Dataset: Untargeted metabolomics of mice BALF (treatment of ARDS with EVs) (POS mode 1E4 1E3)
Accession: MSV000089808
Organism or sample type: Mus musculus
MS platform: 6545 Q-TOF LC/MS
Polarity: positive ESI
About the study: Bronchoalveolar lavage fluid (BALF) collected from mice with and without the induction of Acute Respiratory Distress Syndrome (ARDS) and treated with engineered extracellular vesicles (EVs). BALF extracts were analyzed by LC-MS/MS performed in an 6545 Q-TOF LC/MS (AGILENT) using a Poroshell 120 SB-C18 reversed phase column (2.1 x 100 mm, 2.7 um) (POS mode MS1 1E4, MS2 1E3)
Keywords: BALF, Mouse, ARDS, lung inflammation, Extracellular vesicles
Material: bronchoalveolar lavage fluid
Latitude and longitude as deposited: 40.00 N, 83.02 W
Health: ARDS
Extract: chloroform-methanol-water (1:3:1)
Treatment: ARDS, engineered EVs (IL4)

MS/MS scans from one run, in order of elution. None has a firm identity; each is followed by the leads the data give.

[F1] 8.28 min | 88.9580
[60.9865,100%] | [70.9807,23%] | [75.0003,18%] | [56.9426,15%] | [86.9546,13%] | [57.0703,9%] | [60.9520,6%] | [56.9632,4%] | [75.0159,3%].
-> Likely inorganic or metal-containing ion. Confidence 0.80.

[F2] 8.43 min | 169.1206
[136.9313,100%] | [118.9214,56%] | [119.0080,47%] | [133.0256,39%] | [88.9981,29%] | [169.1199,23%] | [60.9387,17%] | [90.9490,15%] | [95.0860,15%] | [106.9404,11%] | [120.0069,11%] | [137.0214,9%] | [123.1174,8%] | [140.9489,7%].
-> Formula: undetermined. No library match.

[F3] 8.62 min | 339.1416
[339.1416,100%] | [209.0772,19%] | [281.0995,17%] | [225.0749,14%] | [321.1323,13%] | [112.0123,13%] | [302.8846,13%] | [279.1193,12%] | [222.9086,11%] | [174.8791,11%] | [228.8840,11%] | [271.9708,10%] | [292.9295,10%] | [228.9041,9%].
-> Losses from the precursor: C2H4O2 to 279.1193. Tentative formulas, best first: C15H24NaO7+ (40% of fragment height). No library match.

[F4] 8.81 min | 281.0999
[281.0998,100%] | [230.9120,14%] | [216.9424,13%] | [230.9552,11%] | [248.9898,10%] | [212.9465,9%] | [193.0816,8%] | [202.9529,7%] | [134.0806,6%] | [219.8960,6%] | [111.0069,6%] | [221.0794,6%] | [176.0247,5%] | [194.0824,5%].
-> Formula: undetermined. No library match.

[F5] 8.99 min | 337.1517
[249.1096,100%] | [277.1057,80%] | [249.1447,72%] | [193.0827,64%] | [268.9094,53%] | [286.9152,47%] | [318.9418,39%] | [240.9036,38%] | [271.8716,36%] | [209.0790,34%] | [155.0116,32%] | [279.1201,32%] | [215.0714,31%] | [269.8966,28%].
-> Tentative formulas, best first: C15H21N4O5+ (45% of fragment height). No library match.

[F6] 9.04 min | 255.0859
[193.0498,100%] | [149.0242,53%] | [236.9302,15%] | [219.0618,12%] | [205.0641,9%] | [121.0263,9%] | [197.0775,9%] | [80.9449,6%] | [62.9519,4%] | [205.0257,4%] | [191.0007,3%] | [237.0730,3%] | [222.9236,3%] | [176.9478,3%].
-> Likely formula C12H14O6 ([M+H]+, ion C12H15O6+). This scan alone may not settle the call. Confidence 0.85.
Structure candidates for C12H14O6 [M+H]+, most likely first: Bis(2-Hydroxyethyl) terephthalate, O=C(OCCO)c1ccc(C(=O)OCCO)cc1 0.30; bis(2-hydroxyethyl) benzene-1,2-dicarboxylate, O=C(OCCO)c1ccccc1C(=O)OCCO 0.07; 2-[2-(2-hydroxyethoxy)ethoxycarbonyl]benzoic acid, O=C(O)c1ccccc1C(=O)OCCOCCO 0.04; 4-[2-(2-hydroxyethoxy)ethoxycarbonyl]benzoic acid, O=C(O)c1ccc(C(=O)OCCOCCO)cc1 0.03; other 0.56
Peak formulas, by exact mass: 193.0498 C10H9O4+ loss of C2H6O2

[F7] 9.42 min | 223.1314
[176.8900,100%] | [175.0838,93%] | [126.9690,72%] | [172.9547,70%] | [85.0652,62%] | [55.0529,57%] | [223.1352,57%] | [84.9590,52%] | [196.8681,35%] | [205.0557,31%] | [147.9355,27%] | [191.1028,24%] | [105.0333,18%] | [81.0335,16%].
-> Formula: undetermined. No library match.

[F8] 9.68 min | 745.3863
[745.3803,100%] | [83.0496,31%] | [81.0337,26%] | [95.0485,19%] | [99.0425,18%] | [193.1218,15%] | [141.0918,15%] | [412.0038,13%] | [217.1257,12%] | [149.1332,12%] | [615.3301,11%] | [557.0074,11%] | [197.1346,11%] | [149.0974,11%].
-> Formula: undetermined. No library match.

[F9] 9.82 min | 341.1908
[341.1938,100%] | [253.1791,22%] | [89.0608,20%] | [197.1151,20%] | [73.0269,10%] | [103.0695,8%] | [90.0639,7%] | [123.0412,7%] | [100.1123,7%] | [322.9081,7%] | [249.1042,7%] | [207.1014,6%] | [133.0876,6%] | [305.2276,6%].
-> Formula: undetermined. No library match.

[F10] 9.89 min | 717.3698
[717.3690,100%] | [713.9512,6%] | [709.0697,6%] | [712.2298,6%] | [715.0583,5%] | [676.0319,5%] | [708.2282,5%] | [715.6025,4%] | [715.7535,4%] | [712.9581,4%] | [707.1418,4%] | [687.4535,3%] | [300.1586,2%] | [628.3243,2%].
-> Best ion formula, uncertain: C30H62KO16+. Another ion of the same compound would help confirm this.

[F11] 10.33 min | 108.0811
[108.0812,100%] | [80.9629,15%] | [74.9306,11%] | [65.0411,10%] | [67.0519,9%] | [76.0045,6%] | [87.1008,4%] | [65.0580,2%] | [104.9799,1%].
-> Best ion formula, uncertain: C7H10N+.

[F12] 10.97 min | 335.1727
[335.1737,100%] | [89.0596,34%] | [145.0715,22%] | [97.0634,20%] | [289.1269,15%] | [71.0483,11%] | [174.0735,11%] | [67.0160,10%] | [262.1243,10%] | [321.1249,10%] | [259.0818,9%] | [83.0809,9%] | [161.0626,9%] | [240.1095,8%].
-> Formula: undetermined. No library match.

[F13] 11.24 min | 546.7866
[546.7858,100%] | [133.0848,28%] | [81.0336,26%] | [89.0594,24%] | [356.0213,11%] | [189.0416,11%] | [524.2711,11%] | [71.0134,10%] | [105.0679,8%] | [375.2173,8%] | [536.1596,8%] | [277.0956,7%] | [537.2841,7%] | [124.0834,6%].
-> Formula: undetermined. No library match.

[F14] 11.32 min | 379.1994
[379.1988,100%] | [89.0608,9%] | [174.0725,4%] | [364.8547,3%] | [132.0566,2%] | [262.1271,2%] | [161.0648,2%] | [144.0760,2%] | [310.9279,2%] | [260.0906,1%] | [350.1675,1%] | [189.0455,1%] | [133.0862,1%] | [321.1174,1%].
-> Formula: undetermined. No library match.

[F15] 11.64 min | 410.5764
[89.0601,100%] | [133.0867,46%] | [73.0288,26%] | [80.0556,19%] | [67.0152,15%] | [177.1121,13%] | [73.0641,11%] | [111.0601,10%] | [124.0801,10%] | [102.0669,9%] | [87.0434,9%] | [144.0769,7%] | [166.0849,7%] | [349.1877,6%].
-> Formula: undetermined. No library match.

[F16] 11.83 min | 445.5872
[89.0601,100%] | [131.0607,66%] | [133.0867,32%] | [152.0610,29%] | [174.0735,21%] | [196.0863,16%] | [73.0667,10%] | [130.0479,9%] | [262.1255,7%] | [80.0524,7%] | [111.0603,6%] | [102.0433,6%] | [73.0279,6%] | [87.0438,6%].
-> Formula: undetermined. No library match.

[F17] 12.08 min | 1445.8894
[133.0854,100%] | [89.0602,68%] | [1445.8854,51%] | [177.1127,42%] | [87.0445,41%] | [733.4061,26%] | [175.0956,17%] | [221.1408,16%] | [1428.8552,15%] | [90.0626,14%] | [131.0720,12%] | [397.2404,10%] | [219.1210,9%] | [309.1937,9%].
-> Losses from the precursor: NH3 to 1428.8552. Formula: undetermined. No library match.

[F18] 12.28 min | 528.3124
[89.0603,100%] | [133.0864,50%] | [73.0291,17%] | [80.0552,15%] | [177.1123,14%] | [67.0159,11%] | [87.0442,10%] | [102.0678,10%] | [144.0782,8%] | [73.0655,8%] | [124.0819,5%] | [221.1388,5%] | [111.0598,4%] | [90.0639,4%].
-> Tentative formulas, best first: C26H46N3O6S+ (81% of fragment height). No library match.

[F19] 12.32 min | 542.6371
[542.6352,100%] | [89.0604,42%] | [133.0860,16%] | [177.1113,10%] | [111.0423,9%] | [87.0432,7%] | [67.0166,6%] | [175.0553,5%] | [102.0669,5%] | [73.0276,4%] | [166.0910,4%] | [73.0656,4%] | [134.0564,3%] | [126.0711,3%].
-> Formula: undetermined. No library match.

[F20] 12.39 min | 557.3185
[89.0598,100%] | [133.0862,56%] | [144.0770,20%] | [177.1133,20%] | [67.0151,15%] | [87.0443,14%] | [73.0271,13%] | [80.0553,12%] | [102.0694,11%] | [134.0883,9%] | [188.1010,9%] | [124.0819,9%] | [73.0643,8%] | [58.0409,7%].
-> Formula: undetermined. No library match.

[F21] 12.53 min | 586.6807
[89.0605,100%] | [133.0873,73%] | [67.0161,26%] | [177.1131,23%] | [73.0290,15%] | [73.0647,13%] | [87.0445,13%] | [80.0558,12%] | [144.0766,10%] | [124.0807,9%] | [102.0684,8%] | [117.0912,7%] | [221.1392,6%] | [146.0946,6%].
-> Formula: undetermined. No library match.

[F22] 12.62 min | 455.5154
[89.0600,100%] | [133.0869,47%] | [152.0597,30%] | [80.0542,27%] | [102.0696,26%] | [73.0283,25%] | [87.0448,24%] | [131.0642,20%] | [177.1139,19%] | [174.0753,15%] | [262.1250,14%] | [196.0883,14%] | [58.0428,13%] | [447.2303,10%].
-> Formula: undetermined. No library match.

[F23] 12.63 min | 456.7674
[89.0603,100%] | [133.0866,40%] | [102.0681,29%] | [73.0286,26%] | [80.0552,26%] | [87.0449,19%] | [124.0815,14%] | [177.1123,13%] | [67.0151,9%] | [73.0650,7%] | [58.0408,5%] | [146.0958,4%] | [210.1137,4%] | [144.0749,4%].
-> Formula: undetermined. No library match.

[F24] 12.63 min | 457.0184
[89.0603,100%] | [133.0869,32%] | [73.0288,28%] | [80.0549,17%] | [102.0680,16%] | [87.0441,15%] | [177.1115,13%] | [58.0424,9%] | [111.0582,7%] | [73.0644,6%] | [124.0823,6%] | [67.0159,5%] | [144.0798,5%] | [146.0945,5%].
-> Formula: undetermined. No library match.

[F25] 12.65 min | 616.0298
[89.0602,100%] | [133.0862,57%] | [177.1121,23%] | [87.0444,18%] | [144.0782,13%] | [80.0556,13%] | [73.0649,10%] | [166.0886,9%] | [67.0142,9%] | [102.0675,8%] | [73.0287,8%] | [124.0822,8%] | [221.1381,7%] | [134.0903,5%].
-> Formula: undetermined. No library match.

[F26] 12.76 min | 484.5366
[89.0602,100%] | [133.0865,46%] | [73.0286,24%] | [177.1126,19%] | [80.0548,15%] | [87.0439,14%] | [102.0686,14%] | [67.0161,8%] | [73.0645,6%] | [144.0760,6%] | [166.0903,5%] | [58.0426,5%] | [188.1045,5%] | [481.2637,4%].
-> Formula: undetermined. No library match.

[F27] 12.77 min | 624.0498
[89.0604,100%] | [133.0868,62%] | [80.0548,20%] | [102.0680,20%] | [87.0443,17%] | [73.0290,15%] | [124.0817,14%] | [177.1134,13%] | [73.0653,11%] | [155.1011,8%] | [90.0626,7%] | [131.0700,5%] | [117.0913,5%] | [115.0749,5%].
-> Formula: undetermined. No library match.

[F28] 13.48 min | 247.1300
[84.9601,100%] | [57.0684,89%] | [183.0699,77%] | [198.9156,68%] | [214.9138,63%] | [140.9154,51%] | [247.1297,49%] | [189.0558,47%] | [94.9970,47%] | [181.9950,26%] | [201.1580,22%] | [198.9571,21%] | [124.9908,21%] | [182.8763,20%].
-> Formula: undetermined. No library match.

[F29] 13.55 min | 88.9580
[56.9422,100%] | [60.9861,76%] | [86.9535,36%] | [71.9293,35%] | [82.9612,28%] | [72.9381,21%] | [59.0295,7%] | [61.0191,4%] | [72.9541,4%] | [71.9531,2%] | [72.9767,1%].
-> Likely inorganic or metal-containing ion. Confidence 0.80.
